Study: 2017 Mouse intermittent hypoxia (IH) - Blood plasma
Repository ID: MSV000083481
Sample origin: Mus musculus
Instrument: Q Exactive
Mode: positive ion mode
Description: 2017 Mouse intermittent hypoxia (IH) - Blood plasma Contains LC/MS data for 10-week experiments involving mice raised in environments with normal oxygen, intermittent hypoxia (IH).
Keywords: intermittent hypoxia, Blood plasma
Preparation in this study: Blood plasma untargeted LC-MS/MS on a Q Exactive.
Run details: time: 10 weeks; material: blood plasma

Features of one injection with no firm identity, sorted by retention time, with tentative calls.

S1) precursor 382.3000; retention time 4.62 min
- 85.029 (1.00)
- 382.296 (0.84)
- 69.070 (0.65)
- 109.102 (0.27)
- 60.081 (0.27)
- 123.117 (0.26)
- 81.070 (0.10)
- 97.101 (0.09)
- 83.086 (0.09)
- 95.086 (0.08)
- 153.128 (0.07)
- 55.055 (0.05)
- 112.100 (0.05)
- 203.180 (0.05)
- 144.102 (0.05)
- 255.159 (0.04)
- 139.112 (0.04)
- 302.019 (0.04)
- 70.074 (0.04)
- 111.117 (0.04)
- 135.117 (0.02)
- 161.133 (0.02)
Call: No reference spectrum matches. No confident formula. Small ions: 123.117 C9H15+, 109.102 C8H13+, 97.101 C7H13+, 95.086 C7H11+, 85.029 C4H5O2+, 83.086 C6H11+, 81.070 C6H9+, 69.070 C5H9+, 60.081 C3H10N+, 55.055 C4H7+. Possible markers: 85.029 (the acylcarnitine marker).

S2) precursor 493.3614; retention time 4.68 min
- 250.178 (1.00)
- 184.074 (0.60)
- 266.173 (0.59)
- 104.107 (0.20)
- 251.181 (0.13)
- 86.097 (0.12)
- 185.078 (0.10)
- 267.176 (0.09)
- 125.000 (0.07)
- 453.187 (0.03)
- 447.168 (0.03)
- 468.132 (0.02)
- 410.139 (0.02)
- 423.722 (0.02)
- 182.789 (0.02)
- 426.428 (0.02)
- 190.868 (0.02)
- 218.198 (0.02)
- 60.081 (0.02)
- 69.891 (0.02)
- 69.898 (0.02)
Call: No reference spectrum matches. No confident formula. Small ions: 104.107 C5H14NO+, 86.097 C5H12N+. Possible markers: 104.107 (choline).

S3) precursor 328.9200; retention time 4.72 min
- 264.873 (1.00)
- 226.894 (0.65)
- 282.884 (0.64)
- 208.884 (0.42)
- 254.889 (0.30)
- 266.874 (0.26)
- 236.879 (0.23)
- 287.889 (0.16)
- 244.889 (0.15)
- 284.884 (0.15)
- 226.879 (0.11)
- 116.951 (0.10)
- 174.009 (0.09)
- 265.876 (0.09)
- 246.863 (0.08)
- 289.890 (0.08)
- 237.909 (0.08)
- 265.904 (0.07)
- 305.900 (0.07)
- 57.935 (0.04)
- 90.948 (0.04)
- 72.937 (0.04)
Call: Reads as inorganic or metal-containing ion. Confidence 0.80.

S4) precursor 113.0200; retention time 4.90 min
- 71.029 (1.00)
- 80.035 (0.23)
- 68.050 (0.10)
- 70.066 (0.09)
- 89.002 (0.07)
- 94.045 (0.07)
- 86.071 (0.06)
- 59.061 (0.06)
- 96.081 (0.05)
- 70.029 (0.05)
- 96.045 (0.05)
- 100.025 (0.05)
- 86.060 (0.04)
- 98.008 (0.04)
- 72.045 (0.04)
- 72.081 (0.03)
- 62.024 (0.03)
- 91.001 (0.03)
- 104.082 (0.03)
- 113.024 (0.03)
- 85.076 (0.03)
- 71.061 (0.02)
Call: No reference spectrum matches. No confident formula.

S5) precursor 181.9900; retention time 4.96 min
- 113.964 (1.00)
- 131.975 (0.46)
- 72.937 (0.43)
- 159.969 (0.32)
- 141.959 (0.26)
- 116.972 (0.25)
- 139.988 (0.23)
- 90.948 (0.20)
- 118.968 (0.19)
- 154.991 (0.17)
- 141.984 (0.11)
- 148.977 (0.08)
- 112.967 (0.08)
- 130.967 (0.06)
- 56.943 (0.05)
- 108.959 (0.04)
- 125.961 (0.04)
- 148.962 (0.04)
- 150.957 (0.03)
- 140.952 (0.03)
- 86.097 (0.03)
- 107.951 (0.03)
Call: Reads as inorganic or metal-containing ion. Confidence 0.80.

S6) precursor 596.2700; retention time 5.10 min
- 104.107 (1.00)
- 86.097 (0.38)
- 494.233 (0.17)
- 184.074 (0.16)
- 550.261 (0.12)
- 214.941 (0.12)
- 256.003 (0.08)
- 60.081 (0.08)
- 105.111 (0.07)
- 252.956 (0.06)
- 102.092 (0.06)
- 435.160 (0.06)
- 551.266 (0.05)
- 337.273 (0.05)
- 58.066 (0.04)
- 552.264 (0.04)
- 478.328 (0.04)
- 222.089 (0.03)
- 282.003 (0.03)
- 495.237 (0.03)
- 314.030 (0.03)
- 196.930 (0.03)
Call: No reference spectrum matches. No confident formula. Small ions: 104.107 C5H14NO+, 86.097 C5H12N+, 60.081 C3H10N+. Possible markers: 104.107 (choline).

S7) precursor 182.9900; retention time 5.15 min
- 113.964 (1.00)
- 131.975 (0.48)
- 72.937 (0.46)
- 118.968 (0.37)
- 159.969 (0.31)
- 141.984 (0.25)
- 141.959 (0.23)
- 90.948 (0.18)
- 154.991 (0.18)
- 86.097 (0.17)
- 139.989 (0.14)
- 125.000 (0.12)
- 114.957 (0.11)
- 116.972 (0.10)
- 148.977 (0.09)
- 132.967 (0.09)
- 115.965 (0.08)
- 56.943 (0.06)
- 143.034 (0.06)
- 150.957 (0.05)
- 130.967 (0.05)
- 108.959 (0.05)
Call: Reads as inorganic or metal-containing ion. Confidence 0.80.

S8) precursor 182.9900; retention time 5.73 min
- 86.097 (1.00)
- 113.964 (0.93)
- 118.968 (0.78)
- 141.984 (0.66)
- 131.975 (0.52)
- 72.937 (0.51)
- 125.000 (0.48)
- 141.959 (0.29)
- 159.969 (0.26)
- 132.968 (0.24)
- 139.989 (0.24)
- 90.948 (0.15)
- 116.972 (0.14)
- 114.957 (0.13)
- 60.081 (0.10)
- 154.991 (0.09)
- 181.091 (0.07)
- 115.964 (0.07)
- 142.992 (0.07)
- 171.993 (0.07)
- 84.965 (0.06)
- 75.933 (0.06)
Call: Reads as inorganic or metal-containing ion. Confidence 0.80.

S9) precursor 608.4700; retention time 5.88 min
- 184.074 (1.00) <C5H15NO4P+>
- 104.107 (0.85) <C5H14NO+>
- 86.097 (0.21) <C5H12N+>
- 125.000 (0.08) <C2H6O4P+>
- 60.081 (0.06) <C3H10N+>
- 608.465 (0.05) <precursor>
- 185.077 (0.04)
- 105.111 (0.04)
- 250.253 (0.04)
- 590.455 (0.04)
- 156.911 (0.01)
- 307.078 (0.01)
- 484.748 (0.01)
- 132.072 (0.01)
- 306.318 (0.01)
- 95.086 (0.01)
Call: Likely the lipid LPC 24:0 (C32H66NO7P, [M+H]+). Confidence 0.83.

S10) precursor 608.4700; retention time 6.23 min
- 184.074 (1.00) <C5H15NO4P+>
- 104.107 (0.91) <C5H14NO+>
- 86.097 (0.24) <C5H12N+>
- 125.000 (0.10) <C2H6O4P+>
- 608.467 (0.07) <precursor>
- 185.077 (0.07)
- 60.081 (0.05) <C3H10N+>
- 105.111 (0.04)
- 87.100 (0.02)
- 590.454 (0.01)
- 512.997 (0.01)
- 591.454 (0.01)
- 257.262 (0.01)
- 484.196 (0.01)
- 425.399 (0.01)
- 428.482 (0.01)
Call: Likely the lipid LPC 24:0 (C32H66NO7P, [M+H]+). Confidence 0.82.

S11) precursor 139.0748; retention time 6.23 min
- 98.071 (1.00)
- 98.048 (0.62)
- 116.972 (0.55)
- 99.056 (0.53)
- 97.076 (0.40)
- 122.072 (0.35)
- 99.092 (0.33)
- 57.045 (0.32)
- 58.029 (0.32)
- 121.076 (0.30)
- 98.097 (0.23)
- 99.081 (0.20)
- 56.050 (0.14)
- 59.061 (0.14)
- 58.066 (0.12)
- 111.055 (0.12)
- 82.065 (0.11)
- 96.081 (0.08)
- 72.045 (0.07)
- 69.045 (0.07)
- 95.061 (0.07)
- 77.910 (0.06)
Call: Tentative composition C8H11O2+. May be an in-source fragment.

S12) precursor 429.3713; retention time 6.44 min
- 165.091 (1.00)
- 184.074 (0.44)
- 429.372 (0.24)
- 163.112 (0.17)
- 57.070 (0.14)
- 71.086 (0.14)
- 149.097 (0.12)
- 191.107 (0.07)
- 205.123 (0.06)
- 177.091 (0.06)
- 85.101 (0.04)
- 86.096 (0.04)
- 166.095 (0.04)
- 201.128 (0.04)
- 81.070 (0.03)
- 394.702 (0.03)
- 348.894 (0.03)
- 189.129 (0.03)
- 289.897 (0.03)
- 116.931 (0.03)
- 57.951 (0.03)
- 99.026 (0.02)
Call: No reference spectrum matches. No confident formula. Small ions: 149.097 C10H13O+, 71.086 C5H11+, 57.070 C4H9+.

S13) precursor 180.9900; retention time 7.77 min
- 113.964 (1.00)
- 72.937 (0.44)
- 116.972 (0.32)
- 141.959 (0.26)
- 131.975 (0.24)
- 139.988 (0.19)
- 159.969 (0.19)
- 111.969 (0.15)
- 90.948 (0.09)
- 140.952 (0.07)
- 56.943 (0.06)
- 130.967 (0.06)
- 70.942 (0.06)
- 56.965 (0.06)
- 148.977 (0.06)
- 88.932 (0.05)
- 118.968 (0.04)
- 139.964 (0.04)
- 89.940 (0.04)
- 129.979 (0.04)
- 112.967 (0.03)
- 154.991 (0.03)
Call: Reads as inorganic or metal-containing ion. Confidence 0.80.
